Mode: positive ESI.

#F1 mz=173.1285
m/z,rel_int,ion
113.104,5,
114.091,100,C6H12NO+ loss of C2H5NO
115.096,6,
116.099,11,
131.118,88,C6H15N2O+ loss of C2H2O
155.118,9,C8H15N2O+ loss of H2O
173.129,32,C8H17N2O2+ (precursor)
ID: [M+H]+ of C8H16N2O2, probably N-(4-acetamidobutyl)acetamide, CC(=O)NCCCCNC(C)=O. Class: Carboxylic acids and derivatives. RT 34 s.
Candidates for C8H16N2O2 [M+H]+, with the chance of each: N-(4-acetamidobutyl)acetamide, CC(=O)NCCCCNC(C)=O 0.77 | other 0.23

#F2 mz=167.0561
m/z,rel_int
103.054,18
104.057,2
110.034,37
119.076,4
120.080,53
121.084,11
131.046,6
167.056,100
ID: The ion is C6H7N4O2+. RT 42 s.

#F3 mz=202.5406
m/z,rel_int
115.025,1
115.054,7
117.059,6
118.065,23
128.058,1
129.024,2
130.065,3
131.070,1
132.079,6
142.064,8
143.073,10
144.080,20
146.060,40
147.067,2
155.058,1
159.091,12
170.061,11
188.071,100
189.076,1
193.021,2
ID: Unknown. RT 88 s.

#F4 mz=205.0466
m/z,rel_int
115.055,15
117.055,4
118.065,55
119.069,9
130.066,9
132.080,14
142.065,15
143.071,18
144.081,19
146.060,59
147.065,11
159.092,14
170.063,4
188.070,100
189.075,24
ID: Not annotated. RT 90 s.

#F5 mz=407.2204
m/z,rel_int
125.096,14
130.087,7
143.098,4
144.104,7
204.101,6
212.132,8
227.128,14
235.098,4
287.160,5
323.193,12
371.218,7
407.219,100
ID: Tentatively Verucerfont, CCC(Nc1cc(C)nc2c(-c3ccc(OC)cc3C)c(C)nn12)c1nc(C)no1 (C22H26N6O2, [M+H]+). RT 197 s.

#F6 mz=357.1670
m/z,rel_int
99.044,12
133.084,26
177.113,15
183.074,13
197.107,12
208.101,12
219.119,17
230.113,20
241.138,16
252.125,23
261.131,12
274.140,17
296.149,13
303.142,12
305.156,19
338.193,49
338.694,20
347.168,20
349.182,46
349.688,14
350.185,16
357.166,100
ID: Small ions: 99.044 C5H7O2+. RT 224 s.

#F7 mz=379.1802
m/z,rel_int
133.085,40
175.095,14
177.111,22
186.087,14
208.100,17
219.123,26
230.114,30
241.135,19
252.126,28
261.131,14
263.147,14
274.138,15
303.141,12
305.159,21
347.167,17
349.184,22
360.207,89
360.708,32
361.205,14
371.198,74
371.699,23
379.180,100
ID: Unknown. RT 227 s.

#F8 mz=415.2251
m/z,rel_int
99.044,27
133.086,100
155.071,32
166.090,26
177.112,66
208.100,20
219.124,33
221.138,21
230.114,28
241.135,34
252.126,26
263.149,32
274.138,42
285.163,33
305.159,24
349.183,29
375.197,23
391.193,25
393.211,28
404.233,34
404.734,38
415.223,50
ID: Small ions: 133.086 C6H13O3+, 99.044 C5H7O2+. Possible markers: 133.086 (polyethylene glycol unit). RT 231 s.

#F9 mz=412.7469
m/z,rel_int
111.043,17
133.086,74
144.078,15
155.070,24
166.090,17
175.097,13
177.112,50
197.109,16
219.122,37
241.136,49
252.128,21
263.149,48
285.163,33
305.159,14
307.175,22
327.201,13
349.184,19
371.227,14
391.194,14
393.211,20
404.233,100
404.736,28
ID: Small ions: 155.070 C8H11O3+, 133.086 C6H13O3+. Possible markers: 133.086 (polyethylene glycol unit). RT 232 s.

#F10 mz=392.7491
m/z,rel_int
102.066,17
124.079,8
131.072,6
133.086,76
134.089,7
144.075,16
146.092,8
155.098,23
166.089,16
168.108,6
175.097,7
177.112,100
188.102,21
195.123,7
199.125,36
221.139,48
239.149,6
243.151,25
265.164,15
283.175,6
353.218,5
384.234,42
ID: Small ions: 146.092 C5H12N3O2+, 133.086 C6H13O3+. Possible markers: 133.086 (polyethylene glycol unit). RT 233 s.

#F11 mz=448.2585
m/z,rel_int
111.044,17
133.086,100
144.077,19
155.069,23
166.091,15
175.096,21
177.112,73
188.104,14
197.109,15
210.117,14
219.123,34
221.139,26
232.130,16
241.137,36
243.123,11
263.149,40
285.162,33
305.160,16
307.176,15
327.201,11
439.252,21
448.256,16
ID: Small ions: 133.086 C6H13O3+, 111.044 C6H7O2+. Possible markers: 133.086 (polyethylene glycol unit). RT 236 s.

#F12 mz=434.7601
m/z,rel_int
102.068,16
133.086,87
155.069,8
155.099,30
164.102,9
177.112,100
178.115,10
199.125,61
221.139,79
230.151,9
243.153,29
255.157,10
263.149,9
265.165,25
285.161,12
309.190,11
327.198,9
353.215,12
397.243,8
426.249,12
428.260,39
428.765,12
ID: Small ions: 133.086 C6H13O3+. Possible markers: 133.086 (polyethylene glycol unit). RT 237 s.

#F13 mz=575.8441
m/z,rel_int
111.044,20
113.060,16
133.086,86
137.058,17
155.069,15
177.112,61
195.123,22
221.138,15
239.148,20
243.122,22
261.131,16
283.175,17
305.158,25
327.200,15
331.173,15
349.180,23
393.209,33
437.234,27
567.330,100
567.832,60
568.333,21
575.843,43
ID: Small ions: 133.086 C6H13O3+, 113.060 C6H9O2+. Possible markers: 133.086 (polyethylene glycol unit). RT 237 s.

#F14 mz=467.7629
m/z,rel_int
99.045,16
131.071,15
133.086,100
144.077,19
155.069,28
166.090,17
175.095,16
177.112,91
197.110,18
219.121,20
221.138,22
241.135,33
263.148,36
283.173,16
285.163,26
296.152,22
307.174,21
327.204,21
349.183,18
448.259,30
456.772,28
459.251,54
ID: Small ions: 133.086 C6H13O3+, 131.071 C6H11O3+. Possible markers: 133.086 (polyethylene glycol unit). RT 238 s.

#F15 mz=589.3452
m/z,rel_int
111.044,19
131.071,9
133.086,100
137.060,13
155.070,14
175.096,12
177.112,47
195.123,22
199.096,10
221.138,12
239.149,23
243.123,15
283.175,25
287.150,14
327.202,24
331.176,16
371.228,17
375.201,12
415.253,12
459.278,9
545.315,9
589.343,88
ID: Small ions: 155.070 C8H11O3+, 133.086 C6H13O3+, 131.071 C6H11O3+. Possible markers: 133.086 (polyethylene glycol unit). RT 239 s.

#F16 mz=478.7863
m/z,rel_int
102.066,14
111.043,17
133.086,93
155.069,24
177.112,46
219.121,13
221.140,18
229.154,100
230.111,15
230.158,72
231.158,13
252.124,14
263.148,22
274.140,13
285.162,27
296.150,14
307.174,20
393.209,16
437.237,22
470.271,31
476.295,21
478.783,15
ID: Small ions: 133.086 C6H13O3+. Possible markers: 133.086 (polyethylene glycol unit). RT 240 s.

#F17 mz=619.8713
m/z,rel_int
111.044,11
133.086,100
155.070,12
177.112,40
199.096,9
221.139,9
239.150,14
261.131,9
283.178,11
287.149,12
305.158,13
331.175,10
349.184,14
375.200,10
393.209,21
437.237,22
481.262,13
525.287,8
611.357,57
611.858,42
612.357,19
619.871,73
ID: Small ions: 155.070 C8H11O3+, 133.086 C6H13O3+, 111.044 C6H7O2+. Possible markers: 133.086 (polyethylene glycol unit). RT 241 s.

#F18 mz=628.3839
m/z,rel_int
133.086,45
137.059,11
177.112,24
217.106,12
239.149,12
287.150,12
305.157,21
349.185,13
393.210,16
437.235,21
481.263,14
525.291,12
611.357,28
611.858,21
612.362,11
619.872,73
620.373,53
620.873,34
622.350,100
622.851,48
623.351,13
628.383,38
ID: Neutral losses: NH3 to 611.357. Small ions: 133.086 C6H13O3+. Possible markers: 133.086 (polyethylene glycol unit). RT 241 s.

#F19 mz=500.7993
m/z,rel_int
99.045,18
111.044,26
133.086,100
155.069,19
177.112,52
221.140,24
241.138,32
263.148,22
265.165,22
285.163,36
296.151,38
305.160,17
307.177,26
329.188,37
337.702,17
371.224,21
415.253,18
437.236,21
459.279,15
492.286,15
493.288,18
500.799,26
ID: Small ions: 133.086 C6H13O3+, 111.044 C6H7O2+. Possible markers: 133.086 (polyethylene glycol unit). RT 241 s.

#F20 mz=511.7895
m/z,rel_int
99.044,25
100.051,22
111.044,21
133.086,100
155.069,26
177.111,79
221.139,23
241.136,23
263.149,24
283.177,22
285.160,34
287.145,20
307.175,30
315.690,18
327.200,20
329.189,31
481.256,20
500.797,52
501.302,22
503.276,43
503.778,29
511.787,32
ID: Small ions: 133.086 C6H13O3+, 99.044 C5H7O2+. Possible markers: 133.086 (polyethylene glycol unit). RT 242 s.

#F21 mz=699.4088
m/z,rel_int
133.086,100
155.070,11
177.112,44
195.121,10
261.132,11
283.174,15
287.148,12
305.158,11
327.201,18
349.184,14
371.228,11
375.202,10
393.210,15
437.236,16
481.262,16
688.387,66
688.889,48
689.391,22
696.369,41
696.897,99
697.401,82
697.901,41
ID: Small ions: 155.070 C8H11O3+, 133.086 C6H13O3+. Possible markers: 133.086 (polyethylene glycol unit). RT 244 s.

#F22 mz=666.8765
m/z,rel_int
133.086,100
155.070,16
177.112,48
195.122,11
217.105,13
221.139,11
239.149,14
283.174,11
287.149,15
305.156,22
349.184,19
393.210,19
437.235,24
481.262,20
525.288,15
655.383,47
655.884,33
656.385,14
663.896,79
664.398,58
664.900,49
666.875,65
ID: Small ions: 155.070 C8H11O3+, 133.086 C6H13O3+. Possible markers: 133.086 (polyethylene glycol unit). RT 244 s.

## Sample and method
Organism or sample type: Homo sapiens
Acquired on: maXis
Study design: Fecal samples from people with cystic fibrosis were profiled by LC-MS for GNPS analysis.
Clinical group: cystic fibrosis
Material: feces
Title: CF Fecal study
Keywords: cystic fibrosis, fecal
